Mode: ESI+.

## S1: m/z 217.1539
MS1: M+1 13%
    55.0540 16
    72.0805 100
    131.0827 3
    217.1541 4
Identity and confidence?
Tentative composition C10H21N2O3+. Likely class: Carboxylic acids and derivatives. (p = 0.84). Retention time: 7.2 min. CE 35.
Peak assignments: m/z 55.0540 C4H7+; m/z 72.0805 C4H10N+; m/z 217.1541 C10H21N2O3+ (precursor)
Structure candidates for C10H20N2O3 [M+H]+, most likely first: 18% Valylvaline, CC(C)C(N)C(=O)NC(C(=O)O)C(C)C; 82% not listed

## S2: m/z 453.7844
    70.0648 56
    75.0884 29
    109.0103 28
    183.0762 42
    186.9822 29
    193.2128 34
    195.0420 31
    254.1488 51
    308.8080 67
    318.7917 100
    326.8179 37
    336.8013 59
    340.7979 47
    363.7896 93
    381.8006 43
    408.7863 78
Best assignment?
Likely inorganic or metal-containing ion. (p = 0.65) The spectrum may be mixed. Retention time: 7.2 min. CE 35.

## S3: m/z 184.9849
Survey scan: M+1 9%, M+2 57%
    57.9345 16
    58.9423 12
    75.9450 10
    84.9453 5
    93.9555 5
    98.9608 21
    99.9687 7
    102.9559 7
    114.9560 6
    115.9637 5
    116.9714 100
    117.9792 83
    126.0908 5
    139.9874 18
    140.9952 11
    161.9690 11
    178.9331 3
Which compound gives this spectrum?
Likely inorganic or metal-containing ion. (p = 0.80). Retention time: 7.2 min. CE 35.

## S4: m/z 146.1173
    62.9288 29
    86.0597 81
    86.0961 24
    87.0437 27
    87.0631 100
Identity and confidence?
Tentative composition C7H16NO2+. (p = 0.89) The spectrum may be mixed. Retention time: 7.2 min. CE 35.
Peak assignments: m/z 86.0597 C4H8NO+; m/z 86.0961 C5H12N+; m/z 87.0437 C4H7O2+

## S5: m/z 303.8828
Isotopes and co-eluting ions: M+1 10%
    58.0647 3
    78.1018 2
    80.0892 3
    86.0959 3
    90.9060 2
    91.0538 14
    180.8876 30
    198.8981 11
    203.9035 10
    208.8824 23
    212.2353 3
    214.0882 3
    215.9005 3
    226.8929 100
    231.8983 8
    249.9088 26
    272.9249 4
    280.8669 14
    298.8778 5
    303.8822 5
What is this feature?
Likely inorganic or metal-containing ion. (p = 0.80). Retention time: 7.2 min. CE 35.

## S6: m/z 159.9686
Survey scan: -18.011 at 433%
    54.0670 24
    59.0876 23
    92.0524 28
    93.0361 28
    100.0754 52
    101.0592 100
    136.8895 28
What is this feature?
No annotation. Retention time: 7.2 min. CE 35.

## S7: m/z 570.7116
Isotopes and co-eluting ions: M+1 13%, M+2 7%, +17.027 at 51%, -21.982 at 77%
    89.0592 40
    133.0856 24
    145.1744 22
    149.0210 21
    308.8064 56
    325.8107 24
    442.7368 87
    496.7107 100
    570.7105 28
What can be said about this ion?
Likely inorganic or metal-containing ion. A better scan would help confirm this. (p = 0.78). Retention time: 7.2 min. CE 35.

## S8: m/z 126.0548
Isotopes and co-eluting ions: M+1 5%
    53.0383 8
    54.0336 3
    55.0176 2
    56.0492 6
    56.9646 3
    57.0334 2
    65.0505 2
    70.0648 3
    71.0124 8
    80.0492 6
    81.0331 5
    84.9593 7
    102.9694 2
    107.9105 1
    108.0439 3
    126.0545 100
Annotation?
C6H8NO2+; most likely C6H7NO2 as [M+H]+. No structure assigned. (p = 0.78). Retention time: 7.2 min. CE 35.
Peak assignments: m/z 53.0383 C4H5+; m/z 54.0336 C3H4N+; m/z 55.0176 C3H3O+; m/z 56.0492 C3H6N+; m/z 57.0334 C3H5O+; m/z 70.0648 C4H8N+; m/z 71.0124 C3H3O2+; m/z 80.0492 C5H6N+; m/z 81.0331 C5H5O+; m/z 108.0439 C6H6NO+; m/z 126.0545 C6H8NO2+ (precursor)
Structure candidates for C6H7NO2 [M+H]+, most likely first: 9% 7-methyl-4H-1,4-oxazepin-5-one, CC1=CC(=O)NC=CO1; 6% 2-methyl-4H-1,4-oxazepin-5-one, CC1=CNC(=O)C=CO1; 4% Cc1occc(=O)c1N (in silico); 3% 2-methyl-1,4-oxazepin-6-ol, CC1=CN=CC(O)=CO1; 3% Cc1c(N)occc1=O (in silico); 75% not listed

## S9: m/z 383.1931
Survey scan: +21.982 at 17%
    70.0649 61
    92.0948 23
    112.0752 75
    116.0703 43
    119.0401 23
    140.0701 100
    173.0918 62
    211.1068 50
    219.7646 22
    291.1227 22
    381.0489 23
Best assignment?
Unknown. Retention time: 7.2 min. CE 35.

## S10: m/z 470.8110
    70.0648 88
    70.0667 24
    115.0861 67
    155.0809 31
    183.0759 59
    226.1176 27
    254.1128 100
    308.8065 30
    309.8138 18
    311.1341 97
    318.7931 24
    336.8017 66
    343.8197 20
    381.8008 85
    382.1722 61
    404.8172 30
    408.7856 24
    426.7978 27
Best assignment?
Likely inorganic or metal-containing ion. (p = 0.80) The spectrum may be mixed. Retention time: 7.2 min. CE 35.

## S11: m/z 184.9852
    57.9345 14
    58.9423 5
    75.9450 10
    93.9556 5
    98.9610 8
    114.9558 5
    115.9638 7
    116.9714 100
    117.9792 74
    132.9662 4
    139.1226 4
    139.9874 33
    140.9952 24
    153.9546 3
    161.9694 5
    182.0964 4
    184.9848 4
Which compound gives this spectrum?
Likely inorganic or metal-containing ion. (p = 0.80). Retention time: 7.2 min. CE 35.

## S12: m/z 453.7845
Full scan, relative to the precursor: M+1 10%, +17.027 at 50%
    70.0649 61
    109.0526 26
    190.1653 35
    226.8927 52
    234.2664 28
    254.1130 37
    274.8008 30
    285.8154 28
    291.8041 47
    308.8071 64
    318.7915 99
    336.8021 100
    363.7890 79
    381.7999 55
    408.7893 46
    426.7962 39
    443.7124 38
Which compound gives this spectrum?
Likely inorganic or metal-containing ion. (p = 0.80). Retention time: 7.2 min. CE 35.

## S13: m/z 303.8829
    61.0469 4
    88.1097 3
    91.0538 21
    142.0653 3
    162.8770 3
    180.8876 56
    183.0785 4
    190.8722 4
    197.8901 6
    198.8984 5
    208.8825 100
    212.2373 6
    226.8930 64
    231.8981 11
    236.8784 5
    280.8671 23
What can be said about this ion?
Likely inorganic or metal-containing ion. (p = 0.80). Retention time: 7.2 min. CE 35.

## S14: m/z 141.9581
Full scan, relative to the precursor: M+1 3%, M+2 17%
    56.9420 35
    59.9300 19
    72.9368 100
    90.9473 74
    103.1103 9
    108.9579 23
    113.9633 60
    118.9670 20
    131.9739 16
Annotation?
Likely inorganic or metal-containing ion. (p = 0.80). Retention time: 7.2 min. CE 35.

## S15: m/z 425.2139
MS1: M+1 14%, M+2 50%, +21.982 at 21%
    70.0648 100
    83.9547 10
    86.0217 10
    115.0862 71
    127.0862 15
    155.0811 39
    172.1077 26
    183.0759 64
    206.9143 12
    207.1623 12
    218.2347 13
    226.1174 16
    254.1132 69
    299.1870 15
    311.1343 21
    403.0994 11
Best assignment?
C18H29N6O6+; most likely C18H28N6O6 as [M+H]+. No structure assigned. (p = 0.78). Retention time: 7.2 min. CE 35.
Peak assignments: m/z 70.0648 C4H8N+; m/z 115.0862 C5H11N2O+; m/z 127.0862 C6H11N2O+; m/z 155.0811 C7H11N2O2+; m/z 172.1077 C7H14N3O2+; m/z 183.0759 C8H11N2O3+; m/z 226.1174 C10H16N3O3+; m/z 254.1132 C11H16N3O4+; m/z 311.1343 C13H19N4O5+

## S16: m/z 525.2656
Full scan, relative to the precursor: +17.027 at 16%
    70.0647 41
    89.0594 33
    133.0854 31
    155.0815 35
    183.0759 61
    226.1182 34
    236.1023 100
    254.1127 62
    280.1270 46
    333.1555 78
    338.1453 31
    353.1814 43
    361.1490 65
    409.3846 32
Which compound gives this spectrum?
C23H37N6O8+; most likely C23H36N6O8 as [M+H]+. No structure assigned. A better scan would help confirm this. (p = 0.70). Retention time: 7.3 min. CE 35.
Peak assignments: m/z 70.0647 C4H8N+; m/z 89.0594 C4H9O2+; m/z 133.0854 C6H13O3+; m/z 155.0815 C7H11N2O2+; m/z 183.0759 C8H11N2O3+; m/z 226.1182 C10H16N3O3+; m/z 236.1023 C11H14N3O3+; m/z 254.1127 C11H16N3O4+; m/z 280.1270 C11H16N6O3+•; m/z 338.1453 C14H20N5O5+; m/z 353.1814 C16H25N4O5+; m/z 361.1490 C17H21N4O5+

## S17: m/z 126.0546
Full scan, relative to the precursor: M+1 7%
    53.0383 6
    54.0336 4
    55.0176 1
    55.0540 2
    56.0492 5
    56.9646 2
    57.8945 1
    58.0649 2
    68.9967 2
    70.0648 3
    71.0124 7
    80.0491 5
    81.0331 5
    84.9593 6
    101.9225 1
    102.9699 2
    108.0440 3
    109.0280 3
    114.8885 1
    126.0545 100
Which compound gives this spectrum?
C6H8NO2+; most likely C6H7NO2 as [M+H]+. No structure assigned. (p = 0.78). Retention time: 7.3 min. CE 35.
Peak assignments: m/z 53.0383 C4H5+; m/z 54.0336 C3H4N+; m/z 55.0176 C3H3O+; m/z 55.0540 C4H7+; m/z 56.0492 C3H6N+; m/z 68.9967 C3HO2+; m/z 70.0648 C4H8N+; m/z 71.0124 C3H3O2+; m/z 80.0491 C5H6N+; m/z 81.0331 C5H5O+; m/z 108.0440 C6H6NO+; m/z 109.0280 C6H5O2+; m/z 126.0545 C6H8NO2+ (precursor)
Structure candidates for C6H7NO2 [M+H]+, most likely first: 9% 7-methyl-4H-1,4-oxazepin-5-one, CC1=CC(=O)NC=CO1; 6% 2-methyl-4H-1,4-oxazepin-5-one, CC1=CNC(=O)C=CO1; 4% Cc1occc(=O)c1N (in silico); 3% 2-methyl-1,4-oxazepin-6-ol, CC1=CN=CC(O)=CO1; 3% Cc1c(N)occc1=O (in silico); 75% not listed

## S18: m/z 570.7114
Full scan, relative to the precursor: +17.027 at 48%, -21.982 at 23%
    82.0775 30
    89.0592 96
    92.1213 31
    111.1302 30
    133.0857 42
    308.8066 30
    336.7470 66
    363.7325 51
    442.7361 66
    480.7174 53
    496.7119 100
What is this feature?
Likely inorganic or metal-containing ion. (p = 0.80). Retention time: 7.3 min. CE 35.

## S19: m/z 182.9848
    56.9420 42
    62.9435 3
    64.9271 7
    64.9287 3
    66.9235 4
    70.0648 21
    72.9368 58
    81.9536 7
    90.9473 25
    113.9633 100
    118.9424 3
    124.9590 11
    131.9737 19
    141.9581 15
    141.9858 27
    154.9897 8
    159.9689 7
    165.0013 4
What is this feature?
Likely inorganic or metal-containing ion. (p = 0.80). Retention time: 7.3 min. CE 35.

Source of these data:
Species: Homo sapiens
Acquired on: Obitrap ID-X Tribrid
Sample: time: 790 days post-mortem; clinical group: deceased body donor; material: tibial bone; decomposition stage: Skeletonised; method: HILIC, positive ESI, metabolomics
Study: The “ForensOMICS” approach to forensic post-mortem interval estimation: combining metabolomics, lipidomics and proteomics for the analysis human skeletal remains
